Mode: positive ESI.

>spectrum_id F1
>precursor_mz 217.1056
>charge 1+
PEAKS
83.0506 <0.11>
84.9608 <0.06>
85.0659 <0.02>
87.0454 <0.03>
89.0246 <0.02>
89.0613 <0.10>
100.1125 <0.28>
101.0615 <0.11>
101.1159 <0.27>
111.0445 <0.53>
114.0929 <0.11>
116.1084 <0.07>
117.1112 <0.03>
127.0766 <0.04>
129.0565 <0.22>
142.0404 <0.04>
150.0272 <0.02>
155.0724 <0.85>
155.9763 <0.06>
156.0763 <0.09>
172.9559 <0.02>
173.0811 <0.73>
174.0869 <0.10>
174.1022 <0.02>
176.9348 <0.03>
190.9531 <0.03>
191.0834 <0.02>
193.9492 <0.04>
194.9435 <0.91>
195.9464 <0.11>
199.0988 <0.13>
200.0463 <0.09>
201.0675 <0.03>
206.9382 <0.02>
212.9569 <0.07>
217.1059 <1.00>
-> No formula scored well. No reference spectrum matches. Observed at 0.7 min.

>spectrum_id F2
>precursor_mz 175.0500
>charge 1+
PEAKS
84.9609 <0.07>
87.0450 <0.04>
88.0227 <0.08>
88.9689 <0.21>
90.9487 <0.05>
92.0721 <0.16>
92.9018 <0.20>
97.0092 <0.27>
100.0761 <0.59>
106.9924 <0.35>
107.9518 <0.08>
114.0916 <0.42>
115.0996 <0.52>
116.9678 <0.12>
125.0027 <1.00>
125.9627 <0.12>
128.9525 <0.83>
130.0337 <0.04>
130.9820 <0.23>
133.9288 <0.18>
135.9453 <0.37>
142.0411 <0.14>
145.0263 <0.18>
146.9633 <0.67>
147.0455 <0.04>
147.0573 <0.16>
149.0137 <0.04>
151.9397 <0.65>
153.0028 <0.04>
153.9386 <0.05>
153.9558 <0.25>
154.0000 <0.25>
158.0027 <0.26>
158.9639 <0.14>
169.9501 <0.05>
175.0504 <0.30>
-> Ion formula C9H7N2O2+; adduct and structure open. Another ion of the same compound would help confirm this. Some main peaks are unassigned, so the spectrum may be mixed. Observed at 0.7 min.

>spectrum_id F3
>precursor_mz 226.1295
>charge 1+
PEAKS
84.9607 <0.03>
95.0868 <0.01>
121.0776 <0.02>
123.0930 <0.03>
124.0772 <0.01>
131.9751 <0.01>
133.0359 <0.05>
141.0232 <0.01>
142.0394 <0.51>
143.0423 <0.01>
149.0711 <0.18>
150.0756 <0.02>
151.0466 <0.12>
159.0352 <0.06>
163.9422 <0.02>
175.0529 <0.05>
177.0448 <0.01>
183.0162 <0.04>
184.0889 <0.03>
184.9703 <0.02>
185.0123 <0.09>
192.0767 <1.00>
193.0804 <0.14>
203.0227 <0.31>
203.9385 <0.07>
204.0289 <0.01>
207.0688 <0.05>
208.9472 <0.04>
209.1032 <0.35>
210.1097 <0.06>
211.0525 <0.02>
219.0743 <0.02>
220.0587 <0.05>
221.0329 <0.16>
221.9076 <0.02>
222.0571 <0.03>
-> Tentative composition C9H16N5O2+. Some main peaks are unassigned, so the spectrum may be mixed. Observed at 0.7 min.

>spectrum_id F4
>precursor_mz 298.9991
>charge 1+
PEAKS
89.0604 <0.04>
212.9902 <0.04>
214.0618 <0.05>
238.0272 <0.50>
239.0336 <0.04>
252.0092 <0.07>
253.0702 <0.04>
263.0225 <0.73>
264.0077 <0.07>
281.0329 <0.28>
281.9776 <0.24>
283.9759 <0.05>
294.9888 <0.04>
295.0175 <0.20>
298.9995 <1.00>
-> Mass differences fit HCl to 263.0225. Fragments with one fitting formula: 89.0604 C4H9O2+. No formula scored well. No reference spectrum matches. Observed at 0.7 min.

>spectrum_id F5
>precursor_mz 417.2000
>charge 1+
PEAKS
90.9414 <0.01>
149.0625 <0.01>
149.0731 <0.07>
149.8106 <0.01>
155.0717 <0.03>
173.0822 <0.01>
192.0767 <1.00> C9H10N3O2+
193.0803 <0.10>
209.1033 <0.68> C9H13N4O2+
210.1090 <0.05>
271.0346 <0.02>
289.0451 <0.06> C9H5N8O4+
-> Tentative composition C18H25N8O4+. Another ion of the same compound would help confirm this. Confidence 0.74. Observed at 0.8 min.

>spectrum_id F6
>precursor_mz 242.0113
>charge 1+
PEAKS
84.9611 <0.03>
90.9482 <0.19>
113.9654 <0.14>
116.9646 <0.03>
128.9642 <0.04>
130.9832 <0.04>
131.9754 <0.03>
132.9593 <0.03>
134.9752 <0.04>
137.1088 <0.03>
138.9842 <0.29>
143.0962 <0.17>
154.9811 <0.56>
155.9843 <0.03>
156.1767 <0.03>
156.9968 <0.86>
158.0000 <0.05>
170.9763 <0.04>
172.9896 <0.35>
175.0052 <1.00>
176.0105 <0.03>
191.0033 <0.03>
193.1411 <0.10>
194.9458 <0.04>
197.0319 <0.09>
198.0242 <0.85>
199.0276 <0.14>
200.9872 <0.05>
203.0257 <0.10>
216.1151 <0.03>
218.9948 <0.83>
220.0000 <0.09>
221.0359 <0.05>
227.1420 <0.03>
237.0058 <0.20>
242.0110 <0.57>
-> Probably not a sample metabolite as such: iron adduct ion, FeC8H12NO4+. Confidence 0.91. Observed at 0.8 min.

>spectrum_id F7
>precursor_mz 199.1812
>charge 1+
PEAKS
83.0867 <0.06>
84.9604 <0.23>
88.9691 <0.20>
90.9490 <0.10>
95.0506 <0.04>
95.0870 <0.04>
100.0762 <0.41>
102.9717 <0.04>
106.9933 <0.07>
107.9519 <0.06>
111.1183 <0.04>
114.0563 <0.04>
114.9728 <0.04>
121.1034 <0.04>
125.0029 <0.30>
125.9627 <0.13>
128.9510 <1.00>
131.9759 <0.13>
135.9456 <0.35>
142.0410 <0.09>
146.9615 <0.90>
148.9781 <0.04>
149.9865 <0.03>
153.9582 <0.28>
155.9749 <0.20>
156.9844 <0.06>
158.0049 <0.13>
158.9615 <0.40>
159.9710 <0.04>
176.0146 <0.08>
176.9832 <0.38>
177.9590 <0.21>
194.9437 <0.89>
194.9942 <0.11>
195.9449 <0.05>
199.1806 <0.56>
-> Tentative composition C11H23N2O+. This spectrum alone may not be enough to confirm it. Some main peaks are unassigned, so the spectrum may be mixed. Observed at 0.8 min.

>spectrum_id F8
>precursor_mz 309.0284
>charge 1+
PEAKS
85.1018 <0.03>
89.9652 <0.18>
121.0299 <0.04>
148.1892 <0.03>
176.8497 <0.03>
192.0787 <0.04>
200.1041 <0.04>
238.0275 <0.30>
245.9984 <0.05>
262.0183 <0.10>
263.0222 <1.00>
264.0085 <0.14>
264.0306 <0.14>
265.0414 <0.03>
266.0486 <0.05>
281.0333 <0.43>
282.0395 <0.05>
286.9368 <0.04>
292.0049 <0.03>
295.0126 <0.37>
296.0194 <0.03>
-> Mass differences fit CO to 281.0333, CH3NO to 264.0085. No formula scored well. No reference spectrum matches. Observed at 0.8 min.

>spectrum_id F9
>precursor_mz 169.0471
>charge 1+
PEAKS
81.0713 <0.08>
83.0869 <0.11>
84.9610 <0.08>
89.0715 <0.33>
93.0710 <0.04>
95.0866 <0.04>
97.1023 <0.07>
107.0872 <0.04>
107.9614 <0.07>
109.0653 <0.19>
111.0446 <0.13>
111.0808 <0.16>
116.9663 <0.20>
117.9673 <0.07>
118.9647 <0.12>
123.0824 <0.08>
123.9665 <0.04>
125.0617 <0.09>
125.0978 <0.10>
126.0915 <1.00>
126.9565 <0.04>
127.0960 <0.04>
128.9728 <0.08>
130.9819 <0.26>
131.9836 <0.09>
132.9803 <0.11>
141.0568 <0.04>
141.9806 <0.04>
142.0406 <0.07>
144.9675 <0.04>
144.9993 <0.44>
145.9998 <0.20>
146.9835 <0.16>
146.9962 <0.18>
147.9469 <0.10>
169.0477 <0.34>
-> Tentative composition C6H10NaO4+. A better scan would help confirm this. Some main peaks are unassigned, so the spectrum may be mixed. Observed at 0.8 min.

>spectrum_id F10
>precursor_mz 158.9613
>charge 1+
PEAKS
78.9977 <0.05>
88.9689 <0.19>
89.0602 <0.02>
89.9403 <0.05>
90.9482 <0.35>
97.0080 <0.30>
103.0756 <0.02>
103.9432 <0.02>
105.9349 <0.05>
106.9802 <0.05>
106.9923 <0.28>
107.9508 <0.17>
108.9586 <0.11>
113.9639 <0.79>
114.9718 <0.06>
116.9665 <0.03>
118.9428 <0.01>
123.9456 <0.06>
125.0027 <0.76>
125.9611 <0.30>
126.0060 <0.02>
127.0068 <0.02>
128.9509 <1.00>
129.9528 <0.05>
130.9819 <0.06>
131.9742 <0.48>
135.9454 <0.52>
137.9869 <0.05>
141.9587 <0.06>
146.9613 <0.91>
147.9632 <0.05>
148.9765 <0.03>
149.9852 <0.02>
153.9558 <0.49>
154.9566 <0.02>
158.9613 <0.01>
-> Reads as inorganic or metal-containing ion. Confidence 0.80. Observed at 0.8 min.

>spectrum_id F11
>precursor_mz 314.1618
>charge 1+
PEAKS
81.1100 <0.01>
106.0661 <0.05> C7H8N+
108.0696 <0.02>
123.0919 <1.00> C7H11N2+
124.0966 <0.06>
126.9774 <0.01>
139.0159 <0.01>
149.0612 <0.04> C9H9O2+
149.0710 <0.27> C8H9N2O+
150.0763 <0.02>
166.1001 <0.13> C10H14O2+•
216.1266 <0.09>
271.1574 <0.05> C15H19N4O+
287.0506 <0.02>
288.0477 <0.03>
308.9057 <0.02>
314.1609 <0.11> C16H20N5O2+ (precursor)
-> Tentative composition C16H20N5O2+. A better scan would help confirm this. Confidence 0.79. Observed at 0.8 min.

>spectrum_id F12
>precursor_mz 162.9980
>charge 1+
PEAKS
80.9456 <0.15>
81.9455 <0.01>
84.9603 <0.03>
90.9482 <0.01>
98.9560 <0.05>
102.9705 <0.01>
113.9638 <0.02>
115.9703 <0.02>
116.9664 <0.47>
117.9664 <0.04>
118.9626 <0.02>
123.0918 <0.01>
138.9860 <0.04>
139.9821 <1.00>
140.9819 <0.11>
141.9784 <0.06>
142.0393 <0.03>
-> Reads as inorganic or metal-containing ion. Confidence 0.80. Observed at 0.9 min.

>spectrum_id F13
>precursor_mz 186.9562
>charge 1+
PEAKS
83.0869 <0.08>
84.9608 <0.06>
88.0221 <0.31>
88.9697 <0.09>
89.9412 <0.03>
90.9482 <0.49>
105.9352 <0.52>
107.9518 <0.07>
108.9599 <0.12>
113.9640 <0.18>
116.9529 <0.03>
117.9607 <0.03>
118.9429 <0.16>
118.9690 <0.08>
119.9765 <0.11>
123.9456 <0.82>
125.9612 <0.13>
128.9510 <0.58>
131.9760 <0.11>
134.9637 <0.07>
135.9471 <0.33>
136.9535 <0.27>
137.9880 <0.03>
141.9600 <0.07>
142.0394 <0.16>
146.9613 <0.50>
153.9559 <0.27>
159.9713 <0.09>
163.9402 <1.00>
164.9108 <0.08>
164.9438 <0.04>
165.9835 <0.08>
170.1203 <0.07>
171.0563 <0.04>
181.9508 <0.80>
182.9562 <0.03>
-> Reads as inorganic or metal-containing ion. Confidence 0.80. Observed at 0.9 min.

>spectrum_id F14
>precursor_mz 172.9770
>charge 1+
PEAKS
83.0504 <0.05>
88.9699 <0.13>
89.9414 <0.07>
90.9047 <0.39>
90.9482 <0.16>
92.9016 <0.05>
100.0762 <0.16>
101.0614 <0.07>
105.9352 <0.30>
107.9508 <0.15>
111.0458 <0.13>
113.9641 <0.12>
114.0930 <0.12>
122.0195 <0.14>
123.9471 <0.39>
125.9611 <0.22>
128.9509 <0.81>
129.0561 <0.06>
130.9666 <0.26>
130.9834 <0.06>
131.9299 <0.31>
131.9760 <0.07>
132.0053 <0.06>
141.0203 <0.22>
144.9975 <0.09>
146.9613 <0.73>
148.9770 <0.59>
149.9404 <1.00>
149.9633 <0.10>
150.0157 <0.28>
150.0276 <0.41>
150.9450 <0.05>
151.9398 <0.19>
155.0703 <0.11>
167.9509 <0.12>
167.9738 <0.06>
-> Reads as inorganic or metal-containing ion. Confidence 0.80. Observed at 0.9 min.

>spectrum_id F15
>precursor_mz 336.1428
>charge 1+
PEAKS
75.0484 <0.01>
214.0602 <0.05> C9H9N3NaO2+
293.0579 <0.02>
319.1216 <0.02>
336.1427 <1.00> C16H19N5NaO2+ (precursor)
-> Tentative composition C16H19N5NaO2+. Another ion of the same compound would help confirm this. Confidence 0.79. Observed at 0.9 min.

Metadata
Species: Homo sapiens
Instrument: Q Exactive
Study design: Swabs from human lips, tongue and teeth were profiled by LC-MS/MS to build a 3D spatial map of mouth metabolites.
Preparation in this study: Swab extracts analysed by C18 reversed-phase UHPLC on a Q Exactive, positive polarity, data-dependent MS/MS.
Method: C18 RP-UHPLC, Q Exactive, positive mode
Material: mouth swab
Title: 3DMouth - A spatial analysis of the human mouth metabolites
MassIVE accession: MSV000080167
